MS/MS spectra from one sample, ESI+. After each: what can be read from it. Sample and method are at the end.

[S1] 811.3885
337.1040/103 "C18H18NaO5+"|497.2692/999 "C24H42NaO9+"|498.2737/191|809.5640/81
Annotation?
C42H60NaO14+; most likely C42H60O14 as [M+Na]+. No structure assigned. Confidence 0.77. Observed at 8.0 min.

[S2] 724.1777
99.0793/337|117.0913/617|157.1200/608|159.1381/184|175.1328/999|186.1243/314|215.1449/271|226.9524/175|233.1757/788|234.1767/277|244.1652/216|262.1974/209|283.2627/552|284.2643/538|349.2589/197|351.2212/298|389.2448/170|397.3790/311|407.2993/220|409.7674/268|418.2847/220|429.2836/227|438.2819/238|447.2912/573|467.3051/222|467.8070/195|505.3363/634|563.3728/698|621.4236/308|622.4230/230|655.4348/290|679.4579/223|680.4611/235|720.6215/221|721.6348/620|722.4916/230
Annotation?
Low-mass fragments fit 159.1381 C9H19O2+, 117.0913 C6H13O2+. Observed at 10.3 min.

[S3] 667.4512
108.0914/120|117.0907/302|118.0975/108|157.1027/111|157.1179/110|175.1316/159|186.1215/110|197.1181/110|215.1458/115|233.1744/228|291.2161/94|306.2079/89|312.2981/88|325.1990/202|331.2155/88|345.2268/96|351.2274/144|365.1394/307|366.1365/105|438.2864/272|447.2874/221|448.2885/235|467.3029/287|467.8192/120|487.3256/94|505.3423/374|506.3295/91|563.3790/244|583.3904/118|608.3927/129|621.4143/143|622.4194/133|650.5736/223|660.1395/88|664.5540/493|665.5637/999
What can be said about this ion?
Low-mass fragments fit 118.0975 C4H12N3O+, 117.0907 C6H13O2+. Observed at 12.5 min.

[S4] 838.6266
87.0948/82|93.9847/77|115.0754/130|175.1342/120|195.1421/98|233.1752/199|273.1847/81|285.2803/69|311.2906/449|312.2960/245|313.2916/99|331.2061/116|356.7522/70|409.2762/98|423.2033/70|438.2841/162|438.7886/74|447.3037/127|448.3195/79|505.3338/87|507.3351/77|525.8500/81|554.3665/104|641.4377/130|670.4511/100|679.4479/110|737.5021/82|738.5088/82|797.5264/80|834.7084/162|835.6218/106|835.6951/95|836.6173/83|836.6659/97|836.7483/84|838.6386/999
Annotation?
Low-mass fragments fit 115.0754 C6H11O2+. Observed at 12.8 min.

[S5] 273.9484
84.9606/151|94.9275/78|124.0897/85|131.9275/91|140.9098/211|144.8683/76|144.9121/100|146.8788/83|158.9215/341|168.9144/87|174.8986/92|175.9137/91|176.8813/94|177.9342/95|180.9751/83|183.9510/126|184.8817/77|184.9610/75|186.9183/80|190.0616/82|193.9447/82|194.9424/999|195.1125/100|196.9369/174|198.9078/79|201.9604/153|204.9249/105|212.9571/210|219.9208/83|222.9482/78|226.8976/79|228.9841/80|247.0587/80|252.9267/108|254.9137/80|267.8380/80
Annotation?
Likely inorganic or metal-containing ion. Confidence 0.65. Observed at 13.5 min.

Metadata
Source: Homo sapiens
Acquired on: maXis
Study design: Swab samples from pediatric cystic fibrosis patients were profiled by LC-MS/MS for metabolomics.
Clinical group: pediatric cystic fibrosis
Method: maXis LC-MS/MS
Study: Pediatric CF samples
Tags: Cystic fibrosis, pediatric
Accession: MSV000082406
